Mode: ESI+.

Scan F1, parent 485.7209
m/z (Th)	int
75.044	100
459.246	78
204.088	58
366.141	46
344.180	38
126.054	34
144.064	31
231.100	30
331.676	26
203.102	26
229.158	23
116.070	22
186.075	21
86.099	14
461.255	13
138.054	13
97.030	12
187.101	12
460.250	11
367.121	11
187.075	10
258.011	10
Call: By mass alone: 116.070 C5H10NO2+, 75.044 C3H7O2+. No confident formula. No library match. Retention 114 s.

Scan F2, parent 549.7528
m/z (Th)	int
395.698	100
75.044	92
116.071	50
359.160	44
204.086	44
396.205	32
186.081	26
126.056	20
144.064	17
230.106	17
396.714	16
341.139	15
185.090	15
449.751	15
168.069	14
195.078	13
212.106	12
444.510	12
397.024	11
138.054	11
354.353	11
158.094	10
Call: By mass alone: 116.071 C5H10NO2+, 75.044 C3H7O2+. No confident formula. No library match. Retention 123 s.

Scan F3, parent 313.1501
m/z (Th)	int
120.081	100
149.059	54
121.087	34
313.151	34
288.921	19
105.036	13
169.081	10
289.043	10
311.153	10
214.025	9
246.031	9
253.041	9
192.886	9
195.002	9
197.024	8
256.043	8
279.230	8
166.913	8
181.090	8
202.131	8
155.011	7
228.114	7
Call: By mass alone: 120.081 C8H10N+. Commonly read as 120.081 (phenylalanine immonium), though other structures fit. No confident formula. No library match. Retention 161 s.

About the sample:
Organism or sample type: Homo sapiens
Acquired on: impact
This injection: clinical group: healthy; material: feces; extract: ethanol-water (9:1); method: C18 reverse phase, ESI positive, Maxis Impact HD; time: day 18
Dataset: Malawi Legume Study
